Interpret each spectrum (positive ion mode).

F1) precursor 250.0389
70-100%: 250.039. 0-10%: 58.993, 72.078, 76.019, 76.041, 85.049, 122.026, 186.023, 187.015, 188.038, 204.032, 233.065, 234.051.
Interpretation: Best ion formula, uncertain: C8H12NO6S+. Retention time: 99 s.

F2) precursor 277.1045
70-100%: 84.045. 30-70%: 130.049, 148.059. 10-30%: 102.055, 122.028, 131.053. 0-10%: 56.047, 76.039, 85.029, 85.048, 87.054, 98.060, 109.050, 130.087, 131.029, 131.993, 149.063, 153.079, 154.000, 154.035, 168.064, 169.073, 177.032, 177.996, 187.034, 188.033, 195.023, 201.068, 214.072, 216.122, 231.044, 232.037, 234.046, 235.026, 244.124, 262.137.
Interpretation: C10H17N2O7+; most likely C10H16N2O7 as [M+H]+. No structure assigned. Class: Carboxylic acids and derivatives. A better scan would help confirm this. (p = 0.90). Retention time: 103 s.
Structure candidates for C10H16N2O7 [M+H]+, most likely first: .gamma.-Glutamyl-L-glutamic Acid, NC(CCC(=O)NC(CCC(=O)O)C(=O)O)C(=O)O: 0.43; NC(CCC(=O)O)C(=O)OC(=O)C(N)CCC(=O)O: 0.04; something else: 0.53
Fragment ions: 188.033 = C10H6NO3+ loss of H11NO4; 154.035 = C3H8NO6+ loss of C7H9NO; 131.993 = C3H2NO5+ loss of C7H15NO2; 130.049 = C5H8NO3+ loss of C5H9NO4; 109.050 = C3H9O4+ loss of C7H8N2O3; 102.055 = C4H8NO2+ loss of C6H9NO5; 85.029 = C4H5O2+ loss of C6H12N2O5; 84.045 = C4H6NO+ loss of C6H11NO6; 76.039 = C2H6NO2+

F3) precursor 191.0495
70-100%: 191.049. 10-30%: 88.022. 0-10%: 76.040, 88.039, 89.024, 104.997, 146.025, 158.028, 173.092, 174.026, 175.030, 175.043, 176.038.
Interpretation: Ion formula C6H11N2O3S+; adduct and structure open. A better scan would help confirm this. Retention time: 107 s.

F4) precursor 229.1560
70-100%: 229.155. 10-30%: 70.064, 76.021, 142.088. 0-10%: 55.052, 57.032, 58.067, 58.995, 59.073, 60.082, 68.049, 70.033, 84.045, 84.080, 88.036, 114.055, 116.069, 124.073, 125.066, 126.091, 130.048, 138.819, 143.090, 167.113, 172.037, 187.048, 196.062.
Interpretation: Best ion formula, uncertain: C11H21N2O3+. A better scan would help confirm this. Retention time: 122 s.

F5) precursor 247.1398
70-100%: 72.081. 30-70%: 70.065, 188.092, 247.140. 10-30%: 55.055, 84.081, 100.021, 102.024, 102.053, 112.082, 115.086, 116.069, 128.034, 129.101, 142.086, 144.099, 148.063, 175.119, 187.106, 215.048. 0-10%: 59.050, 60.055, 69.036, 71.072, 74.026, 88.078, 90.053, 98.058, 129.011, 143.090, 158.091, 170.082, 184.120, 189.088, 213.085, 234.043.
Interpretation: C9H19N4O4+; most likely C9H18N4O4 as [M+H]+. No structure assigned. Class: Carboxylic acids and derivatives. (p = 0.74). Retention time: 124 s.
Structure candidates for C9H18N4O4 [M+H]+, most likely first: CC(O)C(=O)NC(CCCNC(=N)N)C(=O)O (in silico): 0.13; something else: 0.87
Fragment ions: 247.140 = precursor; 188.092 = C8H14NO4+ loss of CH5N3; 175.119 = C6H15N4O2+ loss of C3H4O2; 148.063 = C8H8N2O+•; 142.086 = C7H12NO2+ loss of C2H7N3O2; 128.034 = C5H6NO3+ loss of C4H13N3O; 115.086 = C5H11N2O+ loss of C4H8N2O3; 84.081 = C5H10N+ loss of C4H9N3O4; 72.081 = C4H10N+ loss of C5H9N3O4; 70.065 = C4H8N+ loss of C5H11N3O4; 55.055 = C4H7+ loss of C5H12N4O4

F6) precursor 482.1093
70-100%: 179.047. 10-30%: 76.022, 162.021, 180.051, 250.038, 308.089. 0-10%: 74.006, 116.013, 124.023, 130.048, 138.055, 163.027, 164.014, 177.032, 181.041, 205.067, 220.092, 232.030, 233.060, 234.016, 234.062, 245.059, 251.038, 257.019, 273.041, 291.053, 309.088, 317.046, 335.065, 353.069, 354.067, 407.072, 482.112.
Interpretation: Best ion formula, uncertain: C16H24N3O12S+. (p = 0.67). Retention time: 125 s.
Fragment ions: 482.112 = precursor; 317.046 = C7H13N2O12+ loss of C9H11NS; 250.038 = C8H12NO6S+; 245.059 = C9H13N2O4S+; 232.030 = C4H10NO10+; 220.092 = C7H14N3O5+; 177.032 = C5H9N2O3S+; 76.022 = C2H6NS+

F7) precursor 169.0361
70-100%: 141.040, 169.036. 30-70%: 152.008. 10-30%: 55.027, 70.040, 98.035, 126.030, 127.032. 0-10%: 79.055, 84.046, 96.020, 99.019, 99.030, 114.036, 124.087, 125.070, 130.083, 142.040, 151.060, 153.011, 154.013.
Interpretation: Likely Uric acid, O=c1[nH]c(=O)c2[nH]c(O)nc2[nH]1 (C5H4N4O3, [M+H]+). Class: Imidazopyrimidines. A better scan would help confirm this. (p = 0.83). Retention time: 126 s.
Structure candidates for C5H4N4O3 [M+H]+, most likely first: Uric acid, O=c1[nH]c(=O)c2[nH]c(O)nc2[nH]1: 0.83; 2,4-dihydro-1H-pyrazolo[4,3-d]pyrimidine-3,5,7-trione, O=c1[nH]c(=O)c2[nH][nH]c(=O)c2[nH]1: 0.03; something else: 0.14
Fragment ions: 169.036 = precursor; 141.040 = C4H5N4O2+ loss of CO; 126.030 = C4H4N3O2+ loss of HNCO; 99.019 = C3H3N2O2+ loss of C2H2N2O; 98.035 = C3H4N3O+ loss of C2HNO2

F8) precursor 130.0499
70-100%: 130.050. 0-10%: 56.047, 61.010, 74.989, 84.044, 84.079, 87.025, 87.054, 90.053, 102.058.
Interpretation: Best ion formula, uncertain: C5H8NO3+. Retention time: 126 s.

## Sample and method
Organism: Homo sapiens
Instrument: 6545 Q-TOF LC/MS
Strain: A549
Material: lung cancer cell lysate
Data set: Metabolomics Workbench ST001610 - GNPS Control (DMSO 0.1%; v/v) and 10 uM DRB18 treated A549 lung cancer cells in vitro for 48 hours
Repository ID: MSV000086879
